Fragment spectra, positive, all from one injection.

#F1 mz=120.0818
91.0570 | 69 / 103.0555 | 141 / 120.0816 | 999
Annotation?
Tentative composition C8H10N+. Estimated probability 0.90. RT 0.7 min.
Peaks: 103.0555 = C8H7+ (loss of NH3); 120.0816 = precursor

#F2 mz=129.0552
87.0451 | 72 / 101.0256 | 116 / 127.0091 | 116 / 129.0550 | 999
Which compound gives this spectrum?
Tentative composition C6H9O3+. RT 1.3 min.

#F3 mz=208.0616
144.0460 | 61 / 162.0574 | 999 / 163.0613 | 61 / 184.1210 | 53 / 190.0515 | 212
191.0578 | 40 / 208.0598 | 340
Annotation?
Tentative composition C10H10NO4+. This scan alone may not settle the call. RT 3.1 min.

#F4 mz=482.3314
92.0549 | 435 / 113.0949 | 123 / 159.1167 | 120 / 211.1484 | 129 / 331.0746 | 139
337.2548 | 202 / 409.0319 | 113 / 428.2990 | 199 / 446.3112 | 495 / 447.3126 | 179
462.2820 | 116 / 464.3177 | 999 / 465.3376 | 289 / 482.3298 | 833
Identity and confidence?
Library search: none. Formula: undetermined. Losses from the precursor: 2 H2O to 446.3112, 3 H2O to 428.2990. RT 6.4 min.

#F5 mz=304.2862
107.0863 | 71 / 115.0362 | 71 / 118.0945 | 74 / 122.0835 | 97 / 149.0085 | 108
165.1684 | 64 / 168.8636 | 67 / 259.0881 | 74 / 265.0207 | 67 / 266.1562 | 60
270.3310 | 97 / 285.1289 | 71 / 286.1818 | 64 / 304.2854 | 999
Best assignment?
Tentative composition C17H38NO3+. This scan alone may not settle the call. RT 6.7 min.

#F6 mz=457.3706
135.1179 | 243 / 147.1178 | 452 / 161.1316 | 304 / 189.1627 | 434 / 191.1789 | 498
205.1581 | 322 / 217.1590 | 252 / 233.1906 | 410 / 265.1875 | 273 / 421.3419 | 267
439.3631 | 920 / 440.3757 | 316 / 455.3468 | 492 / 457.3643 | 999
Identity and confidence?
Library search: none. Formula: undetermined. Losses from the precursor: H2O to 439.3631. By mass alone: 147.1178 C11H15+, 135.1179 C10H15+. RT 7.3 min.

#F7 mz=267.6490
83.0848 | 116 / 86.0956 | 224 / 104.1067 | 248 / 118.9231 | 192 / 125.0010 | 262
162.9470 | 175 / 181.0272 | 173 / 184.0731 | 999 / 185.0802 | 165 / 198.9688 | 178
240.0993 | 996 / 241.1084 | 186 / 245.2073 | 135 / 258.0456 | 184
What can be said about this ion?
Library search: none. Formula: undetermined. RT 8.1 min.

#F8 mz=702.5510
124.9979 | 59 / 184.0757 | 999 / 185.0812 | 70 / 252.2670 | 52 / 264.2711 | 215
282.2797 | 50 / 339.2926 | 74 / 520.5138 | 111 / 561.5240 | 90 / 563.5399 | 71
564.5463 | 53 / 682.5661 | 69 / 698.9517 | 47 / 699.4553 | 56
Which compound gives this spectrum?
Tentative composition C39H77NO7P+. Class: Glycerophospholipids. Estimated probability 0.79. RT 12.7 min.
Peaks: 184.0757 = C12H10NO+; 264.2711 = C18H34N+; 282.2797 = C18H36NO+; 561.5240 = C37H69O3+; 563.5399 = C37H71O3+

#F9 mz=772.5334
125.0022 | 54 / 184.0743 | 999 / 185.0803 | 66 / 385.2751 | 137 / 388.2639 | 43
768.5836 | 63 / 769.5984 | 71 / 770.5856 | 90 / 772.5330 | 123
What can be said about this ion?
C45H75NO7P+; most likely C45H74NO7P as [M+H]+. No structure assigned. Class: Glycerophospholipids. Estimated probability 0.80. RT 12.7 min.
Peaks: 184.0743 = C5H15NO4P+; 772.5330 = precursor

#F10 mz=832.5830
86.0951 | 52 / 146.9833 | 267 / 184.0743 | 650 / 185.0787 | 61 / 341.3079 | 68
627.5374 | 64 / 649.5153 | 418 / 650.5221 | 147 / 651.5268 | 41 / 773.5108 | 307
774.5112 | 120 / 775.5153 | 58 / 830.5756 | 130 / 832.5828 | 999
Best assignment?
Tentative composition C46H84NNaO8P+. Class: Glycerophospholipids. Estimated probability 0.61. RT 13.2 min.
Peaks: 650.5221 = C37H74NNaO4P+; 773.5108 = C43H75NaO8P+ (loss of C3H9N)

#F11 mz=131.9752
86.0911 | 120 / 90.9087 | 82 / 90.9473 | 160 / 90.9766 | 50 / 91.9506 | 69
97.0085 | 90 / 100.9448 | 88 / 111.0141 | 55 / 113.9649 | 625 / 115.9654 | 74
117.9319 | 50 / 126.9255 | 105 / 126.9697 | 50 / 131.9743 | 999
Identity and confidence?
Reads as inorganic or metal-containing ion. This scan alone may not settle the call. Estimated probability 0.66. RT 13.4 min.

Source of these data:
Sample origin: Mus musculus
Instrument: Bruker impact HD (Q-TOF)
Sample metadata: time: embryonic day 17.5; material: colon
Dataset: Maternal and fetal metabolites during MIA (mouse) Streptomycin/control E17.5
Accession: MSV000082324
